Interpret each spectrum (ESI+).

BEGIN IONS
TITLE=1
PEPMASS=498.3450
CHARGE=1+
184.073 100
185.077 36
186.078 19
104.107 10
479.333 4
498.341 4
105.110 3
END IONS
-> Ion formula probably C24H51NO7P+. What was isolated is the M+2 isotope of that ion. (p = 0.80). RT = 7.2 min

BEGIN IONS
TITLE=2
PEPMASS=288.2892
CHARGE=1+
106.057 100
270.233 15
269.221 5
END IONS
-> Composition C17H38NO2+; not identified further. RT = 7.3 min

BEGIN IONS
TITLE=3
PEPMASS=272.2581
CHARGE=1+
244.263 100 C15H34NO+ (CO lost)
272.259 99 C16H34NO2+ precursor
254.248 40 C16H32NO+ (H2O lost)
226.253 4
END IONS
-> Ion C16H34NO2+, likely [M+H]+ of C16H33NO2; structure open. (p = 0.84). RT = 7.3 min

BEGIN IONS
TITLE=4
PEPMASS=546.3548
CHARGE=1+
184.073 100 C5H15NO4P+
104.107 39 C5H14NO+
546.356 17 C28H53NO7P+ precursor
528.345 10 C28H51NO6P+ (H2O lost)
146.982 6
486.268 4
340.293 3
258.110 2
END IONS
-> Probably LPC 20:3, C28H52NO7P, as [M+H]+. (p = 0.72). RT = 7.3 min

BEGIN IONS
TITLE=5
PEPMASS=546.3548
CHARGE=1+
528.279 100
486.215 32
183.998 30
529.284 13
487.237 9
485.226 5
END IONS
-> Composition C28H53NO7P+; not identified further. A better scan would help confirm this. Much of the strong signal is not assigned to this ion. RT = 7.3 min

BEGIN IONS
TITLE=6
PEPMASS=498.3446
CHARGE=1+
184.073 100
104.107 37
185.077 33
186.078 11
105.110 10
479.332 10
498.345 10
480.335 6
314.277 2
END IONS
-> Ion formula probably C24H51NO7P+. What was isolated is the M+2 isotope of that ion. (p = 0.89). RT = 7.3 min

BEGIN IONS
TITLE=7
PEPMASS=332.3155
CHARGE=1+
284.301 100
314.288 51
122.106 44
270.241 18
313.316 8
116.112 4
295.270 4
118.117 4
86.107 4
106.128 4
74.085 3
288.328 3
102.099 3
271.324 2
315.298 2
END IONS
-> Ion formula probably C19H42NO3+. A better scan would help confirm this. RT = 7.4 min

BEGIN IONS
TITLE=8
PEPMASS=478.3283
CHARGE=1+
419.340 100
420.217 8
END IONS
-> Composition C24H49NO6P+; not identified further. A better scan would help confirm this. RT = 7.4 min

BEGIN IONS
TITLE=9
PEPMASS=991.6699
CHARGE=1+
496.317 100 C27H47NO5P+
599.406 34
478.313 17
510.319 7 C24H49NO8P+
497.024 3
END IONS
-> Composition C48H101N2O14P2+; not identified further. A better scan would help confirm this. (p = 0.95). RT = 7.5 min

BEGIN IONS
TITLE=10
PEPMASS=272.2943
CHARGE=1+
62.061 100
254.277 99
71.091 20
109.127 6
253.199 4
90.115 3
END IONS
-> Ion formula probably C17H38NO+. A better scan would help confirm this. RT = 7.5 min

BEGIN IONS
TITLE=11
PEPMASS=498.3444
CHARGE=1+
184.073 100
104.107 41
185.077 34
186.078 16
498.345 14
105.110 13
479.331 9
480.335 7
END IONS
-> Ion formula probably C24H51NO7P+. What was isolated is the M+2 isotope of that ion. (p = 0.84). RT = 7.5 min

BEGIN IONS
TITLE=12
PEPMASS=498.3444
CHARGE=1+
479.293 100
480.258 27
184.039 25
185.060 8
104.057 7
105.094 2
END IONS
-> Ion formula probably C24H51NO7P+. What was isolated is the M+2 isotope of that ion. RT = 7.5 min

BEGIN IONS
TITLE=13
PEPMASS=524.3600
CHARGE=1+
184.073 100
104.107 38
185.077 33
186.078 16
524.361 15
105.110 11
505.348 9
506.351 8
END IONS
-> Composition C26H53NO7P+; not identified further. What was isolated is the M+2 isotope of that ion. (p = 0.93). RT = 7.6 min

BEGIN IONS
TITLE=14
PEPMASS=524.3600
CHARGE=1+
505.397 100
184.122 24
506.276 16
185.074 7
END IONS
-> Ion formula probably C26H53NO7P+. What was isolated is the M+2 isotope of that ion. RT = 7.6 min

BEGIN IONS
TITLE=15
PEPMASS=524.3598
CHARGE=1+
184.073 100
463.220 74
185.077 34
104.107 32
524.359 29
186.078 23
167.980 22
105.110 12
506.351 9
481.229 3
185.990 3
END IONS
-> Ion formula probably C26H53NO7P+. What was isolated is the M+2 isotope of that ion. RT = 7.8 min

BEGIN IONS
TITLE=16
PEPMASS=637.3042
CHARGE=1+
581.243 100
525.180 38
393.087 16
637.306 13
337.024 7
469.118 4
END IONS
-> Mass differences fit C4H8 to 581.243. Tentative formulas, best first: C29H49O15+ 0.85. The first would be C29H48O15 as [M+H]+. If C29H49O15+: assigned ions: 581.243 C25H41O15+, 525.180 C21H33O15+, 469.118 C17H25O15+, 393.087 C11H21O15+, 337.024 C7H13O15+. RT = 7.9 min

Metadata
Species: Homo sapiens
Method: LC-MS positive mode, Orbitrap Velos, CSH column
Extract: modified Folch chloroform/methanol
Material: plasma
Dataset: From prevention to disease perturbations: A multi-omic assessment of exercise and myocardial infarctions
